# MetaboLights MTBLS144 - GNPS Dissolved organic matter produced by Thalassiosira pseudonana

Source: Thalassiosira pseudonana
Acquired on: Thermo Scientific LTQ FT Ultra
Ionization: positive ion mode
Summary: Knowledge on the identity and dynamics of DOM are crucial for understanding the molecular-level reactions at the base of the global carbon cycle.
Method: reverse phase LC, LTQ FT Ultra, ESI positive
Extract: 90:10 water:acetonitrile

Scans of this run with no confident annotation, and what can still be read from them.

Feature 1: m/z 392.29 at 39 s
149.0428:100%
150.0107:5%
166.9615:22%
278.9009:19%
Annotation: Reads as siloxane background ion. This scan alone may not settle the call. (p = 0.93)

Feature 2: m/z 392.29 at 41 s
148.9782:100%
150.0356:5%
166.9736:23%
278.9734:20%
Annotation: Reads as siloxane background ion. This scan alone may not settle the call. (p = 0.93)

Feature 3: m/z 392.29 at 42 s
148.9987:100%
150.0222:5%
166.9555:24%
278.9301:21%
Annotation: Reads as siloxane background ion. This scan alone may not settle the call. (p = 0.93)

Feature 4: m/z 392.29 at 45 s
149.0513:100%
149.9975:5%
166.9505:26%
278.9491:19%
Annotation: Reads as siloxane background ion. This scan alone may not settle the call. (p = 0.93)

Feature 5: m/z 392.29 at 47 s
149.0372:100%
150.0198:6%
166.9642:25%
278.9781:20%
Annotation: Reads as siloxane background ion. This scan alone may not settle the call. (p = 0.93)

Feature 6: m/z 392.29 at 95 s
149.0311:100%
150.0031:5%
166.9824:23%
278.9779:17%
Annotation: Reads as siloxane background ion. This scan alone may not settle the call. (p = 0.93)

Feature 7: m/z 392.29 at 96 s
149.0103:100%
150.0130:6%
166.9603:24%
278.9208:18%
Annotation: Reads as siloxane background ion. This scan alone may not settle the call. (p = 0.93)

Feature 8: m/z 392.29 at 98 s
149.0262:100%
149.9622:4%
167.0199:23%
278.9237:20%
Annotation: Reads as siloxane background ion. This scan alone may not settle the call. (p = 0.93)

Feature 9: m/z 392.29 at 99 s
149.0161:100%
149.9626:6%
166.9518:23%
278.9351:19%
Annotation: Reads as siloxane background ion. This scan alone may not settle the call. (p = 0.93)

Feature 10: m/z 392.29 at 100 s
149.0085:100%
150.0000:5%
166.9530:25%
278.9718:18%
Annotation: Reads as siloxane background ion. This scan alone may not settle the call. (p = 0.93)

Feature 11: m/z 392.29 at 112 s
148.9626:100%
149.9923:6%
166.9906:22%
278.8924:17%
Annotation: Reads as siloxane background ion. This scan alone may not settle the call. (p = 0.93)

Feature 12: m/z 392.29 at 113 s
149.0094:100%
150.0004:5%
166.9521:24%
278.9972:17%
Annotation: Reads as siloxane background ion. This scan alone may not settle the call. (p = 0.93)

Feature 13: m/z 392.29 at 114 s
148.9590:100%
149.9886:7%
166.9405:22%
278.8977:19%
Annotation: Reads as siloxane background ion. This scan alone may not settle the call. (p = 0.93)

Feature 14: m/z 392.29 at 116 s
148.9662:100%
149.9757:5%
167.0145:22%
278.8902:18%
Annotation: Reads as siloxane background ion. This scan alone may not settle the call. (p = 0.93)

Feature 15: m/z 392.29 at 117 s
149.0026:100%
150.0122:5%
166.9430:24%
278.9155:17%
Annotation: Reads as siloxane background ion. This scan alone may not settle the call. (p = 0.93)

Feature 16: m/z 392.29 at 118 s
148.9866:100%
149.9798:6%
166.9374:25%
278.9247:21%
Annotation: Reads as siloxane background ion. This scan alone may not settle the call. (p = 0.93)
